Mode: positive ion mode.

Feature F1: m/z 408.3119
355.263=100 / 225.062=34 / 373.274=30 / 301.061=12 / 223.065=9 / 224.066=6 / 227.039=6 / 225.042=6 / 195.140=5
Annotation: Tentatively 3a,7k-chenodeoxy-cholic-acid, CC(CCC(=O)O)C1CCC2C3C(=O)CC4CC(O)CCC4(C)C3CCC12C (C24H38O4, [M+NH4]+). Class: Steroids and steroid derivatives. Estimated probability 0.53. tR 17.7 min.
Peaks:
- 373.274 C24H37O3+ (loss of H2O + NH3)
- 355.263 C24H35O2+ (loss of 2 H2O + NH3)
- 195.140 C12H19O2+
Structure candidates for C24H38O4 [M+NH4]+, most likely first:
- 0.53 3a,7k-chenodeoxy-cholic-acid, CC(CCC(=O)O)C1CCC2C3C(=O)CC4CC(O)CCC4(C)C3CCC12C
- 0.16 7alpha-hydroxy-3-oxo-5beta-cholan-24-oate, CC(CCC(=O)O)C1CCC2C3C(O)CC4CC(=O)CCC4(C)C3CCC12C
- 0.09 12alpha-hydroxy-3-oxo-5beta-cholan-24-oate, CC(CCC(=O)O)C1CCC2C3CCC4CC(=O)CCC4(C)C3CC(O)C12C
- 0.04 3beta,6beta-Dihydroxychol-4-en-24-oic Acid, CC(CCC(=O)O)C1CCC2C3CC(O)C4=CC(O)CCC4(C)C3CCC12C
- 0.18 something else

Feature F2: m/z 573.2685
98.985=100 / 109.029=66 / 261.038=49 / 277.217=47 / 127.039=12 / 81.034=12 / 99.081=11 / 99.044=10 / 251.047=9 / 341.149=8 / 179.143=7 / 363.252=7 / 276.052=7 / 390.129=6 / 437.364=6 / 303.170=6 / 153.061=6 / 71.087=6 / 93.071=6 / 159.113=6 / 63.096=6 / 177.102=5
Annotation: Fragments with one fitting formula: 109.029 C6H5O2+, 99.081 C6H11O+, 99.044 C5H7O2+, 93.071 C7H9+, 81.034 C5H5O+, 71.087 C5H11+. tR 17.7 min.

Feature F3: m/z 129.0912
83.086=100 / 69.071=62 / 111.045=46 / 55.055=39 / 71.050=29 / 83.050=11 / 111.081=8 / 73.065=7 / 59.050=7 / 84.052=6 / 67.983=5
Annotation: Likely formula C7H12O2 ([M+H]+, ion C7H13O2+). Estimated probability 0.88. tR 18.1 min.
Peaks:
- 111.081 C7H11O+ (loss of H2O)
- 83.086 C6H11+ (loss of CH2O2)
- 83.050 C5H7O+ (loss of C2H6O)
- 73.065 C4H9O+ (loss of C3H4O)
- 71.050 C4H7O+ (loss of C3H6O)
- 69.071 C5H9+ (loss of C2H4O2)
- 59.050 C3H7O+ (loss of C4H6O)
- 55.055 C4H7+ (loss of C3H6O2)

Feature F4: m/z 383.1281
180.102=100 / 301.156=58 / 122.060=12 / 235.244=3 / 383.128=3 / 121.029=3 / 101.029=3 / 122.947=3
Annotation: Candidate ion formulas, none certain: C17H23N2O6S+ 0.52. Top candidate: [M+H]+ of C17H22N2O6S. Under C17H23N2O6S+: main product ions: 301.156 C17H21N2O3+, 180.102 C10H14NO2+, 122.060 C7H8NO+. tR 17.8 min.

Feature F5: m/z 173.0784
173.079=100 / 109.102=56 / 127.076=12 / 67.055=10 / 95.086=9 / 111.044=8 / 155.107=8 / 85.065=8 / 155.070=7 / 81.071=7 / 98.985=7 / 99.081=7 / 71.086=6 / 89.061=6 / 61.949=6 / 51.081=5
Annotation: Best ion formula, uncertain: C6H14NaO4+. The call may need more than this one scan. tR 17.7 min.

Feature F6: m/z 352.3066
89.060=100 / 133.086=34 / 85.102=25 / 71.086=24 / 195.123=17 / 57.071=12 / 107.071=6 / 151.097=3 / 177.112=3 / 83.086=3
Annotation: Tentatively 2-[2-[2-(2-decoxyethoxy)ethoxy]ethoxy]ethanol, CCCCCCCCCCOCCOCCOCCOCCO or a related isomer (C18H38O5, [M+NH4]+). Class: Organooxygen compounds. Estimated probability 0.58. tR 17.4 min.
Peaks:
- 195.123 C8H19O5+
- 107.071 C4H11O3+
- 85.102 C6H13+
- 71.086 C5H11+
- 57.071 C4H9+
Structure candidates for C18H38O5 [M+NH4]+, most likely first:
- 0.58 2-[2-[2-(2-decoxyethoxy)ethoxy]ethoxy]ethanol, CCCCCCCCCCOCCOCCOCCOCCO
- 0.08 2-[2-[2-[2-(8-methylnonoxy)ethoxy]ethoxy]ethoxy]ethanol, CC(C)CCCCCCCOCCOCCOCCOCCO
- 0.34 something else

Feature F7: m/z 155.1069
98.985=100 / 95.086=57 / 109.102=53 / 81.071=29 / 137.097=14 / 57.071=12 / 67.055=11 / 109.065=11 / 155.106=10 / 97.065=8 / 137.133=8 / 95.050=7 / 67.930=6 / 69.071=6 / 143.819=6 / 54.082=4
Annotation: Likely formula C9H14O2 ([M+H]+, ion C9H15O2+). Estimated probability 0.86. tR 18.4 min.
Peaks:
- 155.106 C9H15O2+ precursor
- 137.097 C9H13O+ (loss of H2O)
- 109.102 C8H13+ (loss of CH2O2)
- 109.065 C7H9O+ (loss of C2H6O)
- 97.065 C6H9O+ (loss of C3H6O)
- 95.086 C7H11+ (loss of C2H4O2)
- 95.050 C6H7O+ (loss of C3H8O)
- 81.071 C6H9+ (loss of C3H6O2)
- 69.071 C5H9+ (loss of C4H6O2)
- 67.055 C5H7+ (loss of C4H8O2)
- 57.071 C4H9+ (loss of C5H6O2)

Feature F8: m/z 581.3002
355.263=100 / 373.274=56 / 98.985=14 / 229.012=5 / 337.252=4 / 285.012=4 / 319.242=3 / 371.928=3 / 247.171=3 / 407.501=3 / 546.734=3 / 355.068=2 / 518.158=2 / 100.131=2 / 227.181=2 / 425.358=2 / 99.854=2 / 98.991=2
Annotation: Candidate ion formulas, none certain: C27H51O9P2+ 0.22. tR 17.7 min.

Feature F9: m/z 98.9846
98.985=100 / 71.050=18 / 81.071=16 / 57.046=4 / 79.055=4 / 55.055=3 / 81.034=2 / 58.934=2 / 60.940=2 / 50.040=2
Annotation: Unassigned. tR 18.2 min.

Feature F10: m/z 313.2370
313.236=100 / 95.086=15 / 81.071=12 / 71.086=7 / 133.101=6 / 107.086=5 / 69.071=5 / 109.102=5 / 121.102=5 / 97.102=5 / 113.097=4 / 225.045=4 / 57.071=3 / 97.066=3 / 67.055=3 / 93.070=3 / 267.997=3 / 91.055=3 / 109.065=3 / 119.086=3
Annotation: Fragments with one fitting formula: 121.102 C9H13+, 113.097 C7H13O+, 109.102 C8H13+, 107.086 C8H11+, 97.102 C7H13+, 97.066 C6H9O+, 95.086 C7H11+, 93.070 C7H9+, 91.055 C7H7+, 81.071 C6H9+, 71.086 C5H11+, 69.071 C5H9+, 67.055 C5H7+. Possible markers: 91.055 (benzyl or tropylium). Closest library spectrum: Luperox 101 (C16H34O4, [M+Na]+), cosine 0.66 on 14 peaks; too weak to name it. tR 17.5 min.

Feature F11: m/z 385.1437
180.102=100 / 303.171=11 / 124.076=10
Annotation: Candidate ion formulas, none certain: C17H25N2O6S+ 0.41. tR 17.4 min.

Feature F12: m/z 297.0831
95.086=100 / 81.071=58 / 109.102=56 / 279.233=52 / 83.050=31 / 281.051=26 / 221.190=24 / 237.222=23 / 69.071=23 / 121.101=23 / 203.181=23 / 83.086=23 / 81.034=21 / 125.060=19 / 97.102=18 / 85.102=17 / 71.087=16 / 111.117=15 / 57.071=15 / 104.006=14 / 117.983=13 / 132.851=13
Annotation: Fragments with one fitting formula: 95.086 C7H11+, 85.102 C6H13+, 83.086 C6H11+, 83.050 C5H7O+, 81.071 C6H9+, 81.034 C5H5O+, 69.071 C5H9+, 57.071 C4H9+. tR 18.6 min.

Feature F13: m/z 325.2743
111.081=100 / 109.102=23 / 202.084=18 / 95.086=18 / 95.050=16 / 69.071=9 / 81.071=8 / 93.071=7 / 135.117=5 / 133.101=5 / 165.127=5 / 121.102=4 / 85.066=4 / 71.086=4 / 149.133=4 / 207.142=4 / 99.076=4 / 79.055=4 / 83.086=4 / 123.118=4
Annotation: Likely formula C20H36O3 ([M+H]+, ion C20H37O3+). Estimated probability 0.83. tR 17.4 min.
Peaks:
- 165.127 C11H17O+
- 149.133 C11H17+
- 135.117 C10H15+
- 133.101 C10H13+
- 121.102 C9H13+
- 111.081 C7H11O+
- 109.102 C8H13+
- 95.086 C7H11+
- 95.050 C6H7O+
- 93.071 C7H9+
- 85.066 C5H9O+
- 81.071 C6H9+
- 79.055 C6H7+
- 71.086 C5H11+
- 69.071 C5H9+

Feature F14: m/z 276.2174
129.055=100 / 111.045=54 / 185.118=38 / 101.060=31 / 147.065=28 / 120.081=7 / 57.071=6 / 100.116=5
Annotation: [M+NH4]+ of C14H26O4, probably dibutyladipate, CCCCOC(=O)CCCCC(=O)OCCCC. Class: Fatty Acyls. Estimated probability 0.87. tR 17.9 min.
Peaks:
- 147.065 C6H11O4+
- 129.055 C6H9O3+
- 111.045 C6H7O2+
- 101.060 C5H9O2+ from *C(=O)OCCCC
- 57.071 C4H9+ from *CCCC
Structure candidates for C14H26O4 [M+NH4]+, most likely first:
- 0.87 dibutyladipate, CCCCOC(=O)CCCCC(=O)OCCCC
- 0.03 Diisobutyl adipate, CC(C)COC(=O)CCCCC(=O)OCC(C)C
- 0.10 something else

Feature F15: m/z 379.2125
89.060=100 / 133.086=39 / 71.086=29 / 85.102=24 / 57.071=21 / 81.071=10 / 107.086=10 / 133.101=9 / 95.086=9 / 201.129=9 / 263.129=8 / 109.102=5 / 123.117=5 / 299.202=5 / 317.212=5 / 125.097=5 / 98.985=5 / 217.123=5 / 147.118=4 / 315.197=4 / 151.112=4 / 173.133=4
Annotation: Best ion formula, uncertain: C21H31O6+. Another ion of the same compound would help confirm this. Estimated probability 0.74. tR 17.4 min.
Peaks:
- 317.212 C20H29O3+ (loss of CH2O3)
- 299.202 C20H27O2+ (loss of CH4O4)
- 263.129 C15H19O4+
- 217.123 C14H17O2+
- 201.129 C14H17O+
- 147.118 C11H15+
- 133.101 C10H13+
- 125.097 C8H13O+
- 123.117 C9H15+
- 109.102 C8H13+
- 107.086 C8H11+
- 95.086 C7H11+
- 85.102 C6H13+
- 81.071 C6H9+
- 71.086 C5H11+
- 57.071 C4H9+

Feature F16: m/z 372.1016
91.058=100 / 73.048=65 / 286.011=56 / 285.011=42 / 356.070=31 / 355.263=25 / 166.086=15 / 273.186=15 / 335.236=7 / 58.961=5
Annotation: Likely metal adduct ion. Estimated probability 0.93. tR 18.2 min.

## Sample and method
Source: Mus musculus
Acquired on: Q-Exactive
Study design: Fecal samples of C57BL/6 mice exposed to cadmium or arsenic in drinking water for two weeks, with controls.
This injection: method: nanoLC Q-Exactive positive DDA; time: 2 weeks exposure; medium: drinking water; material: feces; strain: C57BL/6
Study: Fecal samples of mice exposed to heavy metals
